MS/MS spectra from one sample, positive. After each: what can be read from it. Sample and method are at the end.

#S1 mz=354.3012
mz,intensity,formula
59.050,174,C3H7O+
67.055,144,C5H7+
69.070,140,C5H9+
70.065,552,C4H8N+
81.070,312,C6H9+
95.086,306,C7H11+
103.076,999,C5H11O2+
109.102,139,C8H13+
140.144,361,C9H18N+
168.175,740,C11H22N+
180.139,169,C11H18NO+
212.165,772,C12H22NO2+
240.196,387,C14H26NO2+
354.301,514,C21H40NO3+ (precursor)
-> Ion formula C21H40NO3+; adduct and structure open. This scan alone may not settle the call. Estimated probability 0.94. RT 6.1 min.

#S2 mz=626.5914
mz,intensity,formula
61.011,541,C2H5S+
67.055,421,C5H7+
69.070,259,C5H9+
81.070,697,C6H9+
83.086,335,C6H11+
90.037,220,C3H8NS+
95.086,754,C7H11+
97.101,316,C7H13+
109.102,455,C8H13+
266.285,787,C18H36N+
297.261,658,C19H37S+
314.288,999,C19H40NS+
608.581,533,C39H78NOS+ loss of H2O
609.584,257,
-> Tentative composition C39H80NO2S+. Estimated probability 0.59. RT 6.1 min.
Ranked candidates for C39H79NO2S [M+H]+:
- CCCCCCCCCCCCCCCCCCCC(=O)NC(CSC)C(O)CCCCCCCCCCCCCCC (in silico) 0.12
- other 0.88

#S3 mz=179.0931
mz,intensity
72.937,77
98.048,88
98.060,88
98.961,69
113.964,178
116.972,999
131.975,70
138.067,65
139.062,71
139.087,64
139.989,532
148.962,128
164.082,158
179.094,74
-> Tentative composition C8H11N4O+. Another ion of the same compound would help confirm this. Some main peaks are unassigned, so the spectrum may be mixed. RT 6.1 min.

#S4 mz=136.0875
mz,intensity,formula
53.998,157,
54.034,176,C3H4N+ loss of C4H6N2
55.042,518,
56.014,231,
94.065,290,C6H8N+ loss of CH2N2
95.061,426,C5H7N2+ loss of C2H3N
96.045,204,
96.056,260,C4H6N3+ loss of C3H4
97.040,311,
109.076,282,C6H9N2+ loss of HCN
110.060,136,
110.072,162,C5H8N3+ loss of C2H2
111.056,199,
136.088,999,C7H10N3+ (precursor)
-> Tentative composition C7H10N3+. This scan alone may not settle the call. Estimated probability 0.81. RT 6.1 min.

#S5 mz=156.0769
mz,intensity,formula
70.066,242,C4H8N+ loss of C2H2N2O2
73.076,144,C3H9N2+ loss of C3HNO2
97.065,143,
98.048,999,
98.060,295,C5H8NO+ loss of CH2N2O
98.072,203,C4H8N3+ loss of C2H2O2
99.055,166,C4H7N2O+ loss of C2H3NO
110.072,699,C5H8N3+ loss of CH2O2
113.071,463,C5H9N2O+ loss of HNCO
114.067,366,C4H8N3O+ loss of C2H2O
114.092,431,
115.087,164,
116.071,213,C5H10NO2+ loss of CN2
139.075,561,C6H9N3O+•
-> Likely formula C6H9N3O2 ([M+H]+, ion C6H10N3O2+). Estimated probability 0.73. RT 6.1 min.

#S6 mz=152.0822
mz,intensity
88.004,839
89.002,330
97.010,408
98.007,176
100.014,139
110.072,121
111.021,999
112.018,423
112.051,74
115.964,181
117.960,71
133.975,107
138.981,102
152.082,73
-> Tentative composition C7H10N3O+. This spectrum alone may not be enough to confirm it. Some main peaks are unassigned, so the spectrum may be mixed. RT 6.1 min.

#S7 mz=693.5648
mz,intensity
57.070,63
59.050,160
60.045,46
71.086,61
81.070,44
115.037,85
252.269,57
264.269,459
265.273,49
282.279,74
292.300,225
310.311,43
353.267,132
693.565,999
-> Tentative composition C40H78NaO7+. This scan alone may not settle the call. RT 6.2 min.

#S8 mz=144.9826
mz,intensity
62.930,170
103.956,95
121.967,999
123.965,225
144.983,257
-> Likely inorganic or metal-containing ion. Estimated probability 0.80. RT 6.2 min.

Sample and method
Sample origin: Mus musculus
Instrument: Q-Exactive
This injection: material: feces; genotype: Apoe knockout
Study: ApoEKO IHC mousegut
